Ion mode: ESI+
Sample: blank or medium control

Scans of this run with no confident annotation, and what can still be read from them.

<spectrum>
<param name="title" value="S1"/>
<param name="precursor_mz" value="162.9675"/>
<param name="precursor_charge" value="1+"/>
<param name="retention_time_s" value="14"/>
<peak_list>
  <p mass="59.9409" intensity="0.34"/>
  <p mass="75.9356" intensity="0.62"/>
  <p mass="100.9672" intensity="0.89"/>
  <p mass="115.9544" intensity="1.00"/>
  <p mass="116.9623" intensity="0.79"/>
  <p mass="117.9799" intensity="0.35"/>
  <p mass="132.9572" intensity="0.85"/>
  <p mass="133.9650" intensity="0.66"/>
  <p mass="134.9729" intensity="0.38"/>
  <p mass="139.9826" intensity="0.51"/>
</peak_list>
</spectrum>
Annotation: Reads as inorganic or metal-containing ion. (p = 0.80)

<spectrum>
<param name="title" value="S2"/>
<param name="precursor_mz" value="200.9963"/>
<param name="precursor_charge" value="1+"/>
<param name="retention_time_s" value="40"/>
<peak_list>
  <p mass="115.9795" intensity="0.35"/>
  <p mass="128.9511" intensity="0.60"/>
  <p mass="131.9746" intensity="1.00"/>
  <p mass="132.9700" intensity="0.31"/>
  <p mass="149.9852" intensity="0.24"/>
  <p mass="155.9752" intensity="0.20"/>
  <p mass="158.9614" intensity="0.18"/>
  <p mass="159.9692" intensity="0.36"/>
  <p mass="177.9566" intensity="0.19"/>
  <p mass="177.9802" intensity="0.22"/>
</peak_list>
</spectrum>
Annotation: Reads as inorganic or metal-containing ion. (p = 0.80)

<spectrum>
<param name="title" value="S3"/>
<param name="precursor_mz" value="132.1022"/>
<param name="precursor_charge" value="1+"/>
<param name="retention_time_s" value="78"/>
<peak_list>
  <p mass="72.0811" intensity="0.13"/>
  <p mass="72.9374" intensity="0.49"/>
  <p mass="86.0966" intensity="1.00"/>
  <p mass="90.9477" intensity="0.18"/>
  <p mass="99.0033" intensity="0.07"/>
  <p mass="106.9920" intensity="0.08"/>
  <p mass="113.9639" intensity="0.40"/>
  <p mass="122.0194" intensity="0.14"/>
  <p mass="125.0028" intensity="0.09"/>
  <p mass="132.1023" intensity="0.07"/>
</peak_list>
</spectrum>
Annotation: Likely formula C6H13NO2 ([M+H]+, ion C6H14NO2+).

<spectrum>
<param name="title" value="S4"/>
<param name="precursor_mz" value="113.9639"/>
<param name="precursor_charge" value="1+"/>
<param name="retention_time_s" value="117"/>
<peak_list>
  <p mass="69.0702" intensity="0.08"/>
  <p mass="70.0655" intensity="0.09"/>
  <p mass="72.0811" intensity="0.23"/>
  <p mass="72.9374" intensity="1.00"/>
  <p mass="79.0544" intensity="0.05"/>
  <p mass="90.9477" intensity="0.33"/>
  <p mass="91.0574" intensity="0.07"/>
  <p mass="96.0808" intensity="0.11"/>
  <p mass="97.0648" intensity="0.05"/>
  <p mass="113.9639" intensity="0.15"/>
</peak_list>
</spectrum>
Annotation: Probably not a sample metabolite as such: iron adduct ion, FeC2H4NO+. (p = 0.97)

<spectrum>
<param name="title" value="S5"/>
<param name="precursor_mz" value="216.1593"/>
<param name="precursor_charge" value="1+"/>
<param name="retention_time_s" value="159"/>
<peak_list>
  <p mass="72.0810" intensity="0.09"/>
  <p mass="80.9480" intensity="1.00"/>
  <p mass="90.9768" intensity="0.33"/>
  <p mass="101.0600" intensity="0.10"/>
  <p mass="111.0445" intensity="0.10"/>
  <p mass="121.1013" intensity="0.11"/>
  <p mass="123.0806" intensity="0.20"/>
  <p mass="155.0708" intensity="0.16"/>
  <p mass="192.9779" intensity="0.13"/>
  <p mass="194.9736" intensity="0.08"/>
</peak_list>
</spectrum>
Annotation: Ion formula probably C11H22NO3+. Some main peaks are unassigned, so the spectrum may be mixed.

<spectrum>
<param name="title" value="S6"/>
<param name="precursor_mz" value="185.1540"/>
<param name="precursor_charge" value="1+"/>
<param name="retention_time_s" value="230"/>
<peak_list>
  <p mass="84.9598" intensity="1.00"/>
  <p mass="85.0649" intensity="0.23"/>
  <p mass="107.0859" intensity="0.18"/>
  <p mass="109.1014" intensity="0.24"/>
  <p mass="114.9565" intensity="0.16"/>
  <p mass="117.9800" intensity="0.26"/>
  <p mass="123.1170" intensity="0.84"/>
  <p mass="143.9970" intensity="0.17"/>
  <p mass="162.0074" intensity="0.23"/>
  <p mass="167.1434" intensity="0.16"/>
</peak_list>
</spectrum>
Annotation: Likely formula C11H20O2 ([M+H]+, ion C11H21O2+). Some main peaks are unassigned, so the spectrum may be mixed.

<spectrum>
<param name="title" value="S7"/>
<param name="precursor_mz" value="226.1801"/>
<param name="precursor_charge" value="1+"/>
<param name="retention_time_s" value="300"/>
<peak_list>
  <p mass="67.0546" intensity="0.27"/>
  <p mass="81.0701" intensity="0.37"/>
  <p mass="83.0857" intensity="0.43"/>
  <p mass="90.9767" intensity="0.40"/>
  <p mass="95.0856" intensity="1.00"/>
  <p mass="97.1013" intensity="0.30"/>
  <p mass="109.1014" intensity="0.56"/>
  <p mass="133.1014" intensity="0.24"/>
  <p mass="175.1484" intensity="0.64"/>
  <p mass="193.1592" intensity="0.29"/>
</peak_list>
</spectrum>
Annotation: Ion formula probably C13H24NO2+. (p = 0.85).
Assigned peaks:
  133.1014 C10H13+ (C3H11NO2 lost)
  109.1014 C8H13+
  97.1013 C7H13+
  95.0856 C7H11+
  83.0857 C6H11+
  81.0701 C6H9+
  67.0546 C5H7+

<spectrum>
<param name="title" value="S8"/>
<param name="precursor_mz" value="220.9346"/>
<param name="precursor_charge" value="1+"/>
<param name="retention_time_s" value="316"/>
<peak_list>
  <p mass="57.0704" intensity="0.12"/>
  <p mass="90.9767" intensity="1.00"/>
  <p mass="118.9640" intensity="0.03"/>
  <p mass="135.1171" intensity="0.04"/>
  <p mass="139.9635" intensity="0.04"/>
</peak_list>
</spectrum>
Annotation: Reads as inorganic or metal-containing ion. (p = 0.65)

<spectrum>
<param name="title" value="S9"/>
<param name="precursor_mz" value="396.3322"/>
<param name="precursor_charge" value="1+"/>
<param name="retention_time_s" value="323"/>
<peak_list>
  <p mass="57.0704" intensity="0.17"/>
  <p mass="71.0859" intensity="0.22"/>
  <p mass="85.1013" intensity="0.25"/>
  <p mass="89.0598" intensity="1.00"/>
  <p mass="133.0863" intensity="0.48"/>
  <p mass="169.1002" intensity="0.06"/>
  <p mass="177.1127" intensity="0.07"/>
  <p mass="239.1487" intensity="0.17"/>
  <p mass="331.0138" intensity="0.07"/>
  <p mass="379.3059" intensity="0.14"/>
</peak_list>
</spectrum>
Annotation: Tentatively 2-[2-[2-[2-(2-decoxyethoxy)ethoxy]ethoxy]ethoxy]ethanol, CCCCCCCCCCOCCOCCOCCOCCOCCO or a related isomer (C20H42O6, [M+NH4]+). Likely class: Organooxygen compounds. (p = 0.50).
Structure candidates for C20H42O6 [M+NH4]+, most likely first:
  2-[2-[2-[2-(2-decoxyethoxy)ethoxy]ethoxy]ethoxy]ethanol, CCCCCCCCCCOCCOCCOCCOCCOCCO 50%
  CCCCC(C)CCCCOCCOCCOCCOCCOCCO 6%
  CCCCCCC(C)CCOCCOCCOCCOCCOCCO 5%
  CC(C)CCCCCCCOCCOCCOCCOCCOCCO 4%
  CCCCCC(C)CCCOCCOCCOCCOCCOCCO 4%
  something else 31%
Assigned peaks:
  379.3059 C20H43O6+ (NH3 lost)
  239.1487 C10H23O6+
  177.1127 C8H17O4+
  133.0863 C6H13O3+
  89.0598 C4H9O2+
  85.1013 C6H13+
  71.0859 C5H11+
  57.0704 C4H9+

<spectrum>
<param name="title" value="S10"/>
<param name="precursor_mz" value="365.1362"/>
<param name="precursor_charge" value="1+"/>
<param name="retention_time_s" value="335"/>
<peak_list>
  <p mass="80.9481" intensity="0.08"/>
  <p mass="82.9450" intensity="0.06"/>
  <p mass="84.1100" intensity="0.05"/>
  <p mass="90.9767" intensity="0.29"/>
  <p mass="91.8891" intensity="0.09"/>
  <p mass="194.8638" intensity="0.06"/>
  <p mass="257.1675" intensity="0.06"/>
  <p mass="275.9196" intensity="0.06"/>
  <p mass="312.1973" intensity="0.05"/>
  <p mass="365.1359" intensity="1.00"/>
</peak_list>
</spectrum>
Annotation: Composition C20H22NaO5+; not identified further. This ion alone may not settle the call.

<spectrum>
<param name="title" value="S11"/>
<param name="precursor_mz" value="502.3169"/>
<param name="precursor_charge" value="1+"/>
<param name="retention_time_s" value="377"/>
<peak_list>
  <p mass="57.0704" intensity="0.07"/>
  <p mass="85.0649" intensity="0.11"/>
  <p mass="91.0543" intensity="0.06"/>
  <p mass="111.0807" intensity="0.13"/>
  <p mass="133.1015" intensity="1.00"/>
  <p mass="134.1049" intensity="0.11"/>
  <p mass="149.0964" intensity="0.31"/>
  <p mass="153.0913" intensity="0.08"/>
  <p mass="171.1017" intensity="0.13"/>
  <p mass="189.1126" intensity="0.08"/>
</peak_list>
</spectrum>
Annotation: [M+NH4]+ of C29H40O6, probably CCCc1ccc(C2OC(C(O)CO)C3OC(c4ccc(CCC)cc4)OC(CCC)C3O2)cc1. Likely class: Benzene and substituted derivatives. (p = 0.79).
Structure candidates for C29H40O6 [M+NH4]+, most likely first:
  CCCc1ccc(C2OC(C(O)CO)C3OC(c4ccc(CCC)cc4)OC(CCC)C3O2)cc1 79%
  something else 21%
Assigned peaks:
  189.1126 C9H17O4+
  171.1017 C9H15O3+
  153.0913 C9H13O2+
  149.0964 C10H13O+
  133.1015 C10H13+
  111.0807 C7H11O+
  91.0543 C7H7+ benzyl/tropylium
  85.0649 C5H9O+
  57.0704 C4H9+

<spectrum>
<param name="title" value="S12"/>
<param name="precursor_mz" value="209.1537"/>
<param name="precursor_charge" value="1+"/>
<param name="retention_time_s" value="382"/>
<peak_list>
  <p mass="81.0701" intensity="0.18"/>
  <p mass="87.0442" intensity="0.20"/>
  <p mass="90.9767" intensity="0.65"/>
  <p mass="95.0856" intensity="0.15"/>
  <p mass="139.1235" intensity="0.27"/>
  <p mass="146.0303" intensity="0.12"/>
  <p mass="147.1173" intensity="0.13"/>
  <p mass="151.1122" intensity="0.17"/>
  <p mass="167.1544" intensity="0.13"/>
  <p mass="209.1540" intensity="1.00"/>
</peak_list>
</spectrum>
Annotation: Ion formula probably C13H21O2+. This ion alone may not settle the call.

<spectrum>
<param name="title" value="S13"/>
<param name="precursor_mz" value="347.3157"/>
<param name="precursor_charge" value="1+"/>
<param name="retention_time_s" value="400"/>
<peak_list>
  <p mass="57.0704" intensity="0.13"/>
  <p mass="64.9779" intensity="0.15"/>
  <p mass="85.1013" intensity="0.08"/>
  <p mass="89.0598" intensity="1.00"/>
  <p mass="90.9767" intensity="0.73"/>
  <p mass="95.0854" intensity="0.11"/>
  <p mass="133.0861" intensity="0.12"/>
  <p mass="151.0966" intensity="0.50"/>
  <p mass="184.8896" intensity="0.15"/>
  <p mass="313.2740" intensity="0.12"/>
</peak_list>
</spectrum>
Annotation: Tentatively 2-[2-(2-tetradecoxyethoxy)ethoxy]ethanol, CCCCCCCCCCCCCCOCCOCCOCCO or a related isomer (C20H42O4, [M+H]+). Likely class: Organooxygen compounds. (p = 0.53).
Structure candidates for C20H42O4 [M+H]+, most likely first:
  2-[2-(2-tetradecoxyethoxy)ethoxy]ethanol, CCCCCCCCCCCCCCOCCOCCOCCO 53%
  something else 47%
Assigned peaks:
  313.2740 C19H37O3+ (CH6O lost)
  151.0966 C6H15O4+
  95.0854 C7H11+
  85.1013 C6H13+
  57.0704 C4H9+

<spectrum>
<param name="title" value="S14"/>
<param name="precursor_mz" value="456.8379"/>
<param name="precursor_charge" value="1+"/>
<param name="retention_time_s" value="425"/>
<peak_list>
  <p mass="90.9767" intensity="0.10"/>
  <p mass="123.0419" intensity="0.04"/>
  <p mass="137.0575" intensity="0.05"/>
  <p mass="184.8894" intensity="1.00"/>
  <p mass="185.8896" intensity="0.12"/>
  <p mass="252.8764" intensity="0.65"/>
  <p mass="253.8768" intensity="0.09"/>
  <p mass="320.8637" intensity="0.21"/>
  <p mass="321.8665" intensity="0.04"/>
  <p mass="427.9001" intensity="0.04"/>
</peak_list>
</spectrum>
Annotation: Reads as inorganic or metal-containing ion. (p = 0.80)

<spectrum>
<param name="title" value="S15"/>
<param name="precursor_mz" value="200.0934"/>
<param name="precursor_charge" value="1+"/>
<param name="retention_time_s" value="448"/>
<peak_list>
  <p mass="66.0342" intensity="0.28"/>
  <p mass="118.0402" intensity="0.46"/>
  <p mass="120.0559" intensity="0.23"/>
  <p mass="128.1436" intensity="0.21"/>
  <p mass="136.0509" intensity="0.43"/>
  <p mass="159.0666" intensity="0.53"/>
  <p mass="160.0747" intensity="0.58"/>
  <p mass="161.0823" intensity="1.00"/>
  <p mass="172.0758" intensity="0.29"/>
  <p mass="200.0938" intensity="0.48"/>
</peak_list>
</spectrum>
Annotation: Ion formula probably C10H10N5+. The call may need more than this one scan. (p = 0.80).
Assigned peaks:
  200.0938 precursor
  161.0823 C8H9N4+ (C2HN lost)
  160.0747 C8H8N4+•
  159.0666 C8H7N4+ (C2H3N lost)
  120.0559 C6H6N3+ (C4H4N2 lost)
  118.0402 C6H4N3+ (C4H6N2 lost)
  66.0342 C4H4N+

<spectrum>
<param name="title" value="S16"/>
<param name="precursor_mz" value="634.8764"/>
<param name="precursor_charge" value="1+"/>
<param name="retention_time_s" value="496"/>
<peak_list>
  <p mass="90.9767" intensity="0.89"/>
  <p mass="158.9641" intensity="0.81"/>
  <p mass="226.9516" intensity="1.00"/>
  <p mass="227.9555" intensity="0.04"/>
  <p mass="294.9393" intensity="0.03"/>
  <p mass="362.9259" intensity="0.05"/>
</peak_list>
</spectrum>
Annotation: Reads as inorganic or metal-containing ion. (p = 0.80)

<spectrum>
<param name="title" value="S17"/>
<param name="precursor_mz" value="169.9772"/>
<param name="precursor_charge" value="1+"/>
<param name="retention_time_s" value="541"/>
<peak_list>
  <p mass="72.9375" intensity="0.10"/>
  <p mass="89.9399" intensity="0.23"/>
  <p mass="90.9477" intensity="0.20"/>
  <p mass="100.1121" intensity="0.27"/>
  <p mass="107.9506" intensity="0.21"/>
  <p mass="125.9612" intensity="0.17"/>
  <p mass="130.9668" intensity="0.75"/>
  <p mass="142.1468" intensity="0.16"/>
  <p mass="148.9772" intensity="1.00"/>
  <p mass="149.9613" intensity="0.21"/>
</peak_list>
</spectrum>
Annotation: Probably not a sample metabolite as such: iron adduct ion, FeC4H6N2O2+. (p = 0.97)
